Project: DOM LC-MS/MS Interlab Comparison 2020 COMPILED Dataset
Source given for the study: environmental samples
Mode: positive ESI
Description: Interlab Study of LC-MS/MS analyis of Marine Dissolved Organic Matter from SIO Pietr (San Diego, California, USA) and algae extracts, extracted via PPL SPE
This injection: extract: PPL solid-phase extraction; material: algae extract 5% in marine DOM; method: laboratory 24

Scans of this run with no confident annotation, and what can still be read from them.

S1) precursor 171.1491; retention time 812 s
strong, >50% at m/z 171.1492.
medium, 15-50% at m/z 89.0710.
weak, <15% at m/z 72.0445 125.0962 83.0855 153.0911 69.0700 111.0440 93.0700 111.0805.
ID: Tentatively 3-Cyclohexyl-1,1-dimethylurea, CN(C)C(=O)NC1CCCCC1 or a related isomer (C9H18N2O, [M+H]+).
Possible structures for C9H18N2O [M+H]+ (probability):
  3-Cyclohexyl-1,1-dimethylurea, CN(C)C(=O)NC1CCCCC1, p=0.50
  something else, p=0.50
Peak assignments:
  171.1492 C9H19N2O+ precursor
  125.0962 C8H13O+ (loss of CH6N2)
  111.0805 C7H11O+ (loss of C2H8N2)
  93.0700 C7H9+ (loss of C2H10N2O)
  89.0710 C3H9N2O+ (loss of C6H10)
  83.0855 C6H11+ (loss of C3H8N2O)
  72.0445 C3H6NO+ (loss of C6H13N)
  69.0700 C5H9+

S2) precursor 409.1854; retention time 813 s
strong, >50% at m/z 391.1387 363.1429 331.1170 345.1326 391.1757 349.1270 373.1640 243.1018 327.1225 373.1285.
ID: Ion C21H29O8+, likely [M+H]+ of C21H28O8; structure open.
Peak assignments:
  391.1757 C21H27O7+ (loss of H2O)
  373.1640 C21H25O6+ (loss of 2 H2O)
  345.1326 C19H21O6+ (loss of C2H8O2)
  331.1170 C18H19O6+ (loss of C3H10O2)
  327.1225 C19H19O5+ (loss of C2H10O3)
  243.1018 C15H15O3+

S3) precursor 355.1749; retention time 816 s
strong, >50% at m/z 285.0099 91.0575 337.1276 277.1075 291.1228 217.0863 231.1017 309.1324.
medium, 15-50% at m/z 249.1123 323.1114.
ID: Best ion formula, uncertain: C18H27O7+.
Peak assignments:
  291.1228 C16H19O5+ (loss of C2H8O2)
  277.1075 C15H17O5+ (loss of C3H10O2)
  249.1123 C14H17O4+

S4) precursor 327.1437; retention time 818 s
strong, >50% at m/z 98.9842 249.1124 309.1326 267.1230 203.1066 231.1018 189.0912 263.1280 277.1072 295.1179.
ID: Ion C16H23O7+, likely [M+H]+ of C16H22O7; structure open.
Peak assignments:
  309.1326 C16H21O6+ (loss of H2O)
  295.1179 C15H19O6+ (loss of CH4O)
  277.1072 C15H17O5+ (loss of CH6O2)
  267.1230 C14H19O5+ (loss of C2H4O2)
  263.1280 C15H19O4+ (loss of CH2O2 + H2O)
  249.1124 C14H17O4+ (loss of C2H6O3)
  231.1018 C14H15O3+ (loss of C2H8O4)
  203.1066 C13H15O2+
  189.0912 C12H13O2+

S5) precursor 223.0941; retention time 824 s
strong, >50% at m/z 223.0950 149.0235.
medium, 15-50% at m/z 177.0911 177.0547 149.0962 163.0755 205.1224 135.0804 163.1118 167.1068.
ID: The ion is C10H16NaO4+. This ion alone may not settle the call.

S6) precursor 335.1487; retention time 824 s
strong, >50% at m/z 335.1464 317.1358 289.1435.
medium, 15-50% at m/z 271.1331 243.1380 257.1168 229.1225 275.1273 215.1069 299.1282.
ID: Mass differences fit 2 H2O to 299.1282, CH2O2 to 289.1435, C2H4O2 to 275.1273, CH2O2 + H2O to 271.1331. No formula scored well. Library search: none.

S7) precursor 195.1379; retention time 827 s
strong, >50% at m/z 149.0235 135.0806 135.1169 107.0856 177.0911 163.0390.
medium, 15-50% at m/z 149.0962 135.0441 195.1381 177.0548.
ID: The ion is C12H19O2+.
Peak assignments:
  195.1381 C12H19O2+ precursor
  149.0962 C10H13O+ (loss of C2H6O)
  135.1169 C10H15+ (loss of C2H4O2)
  135.0806 C9H11O+ (loss of C3H8O)
  107.0856 C8H11+ (loss of C4H8O2)

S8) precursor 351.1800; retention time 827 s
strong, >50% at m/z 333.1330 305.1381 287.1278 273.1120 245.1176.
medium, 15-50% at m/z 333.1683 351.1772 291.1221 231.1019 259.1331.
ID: Ion C19H27O6+, likely [M+H]+ of C19H26O6; structure open.
Peak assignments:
  351.1772 C19H27O6+ precursor
  305.1381 C17H21O5+ (loss of C2H6O)
  291.1221 C16H19O5+ (loss of C3H8O)
  287.1278 C17H19O4+ (loss of C2H8O2)
  273.1120 C16H17O4+ (loss of C3H10O2)
  259.1331 C16H19O3+ (loss of C3H8O3)
  245.1176 C15H17O3+
  231.1019 C14H15O3+
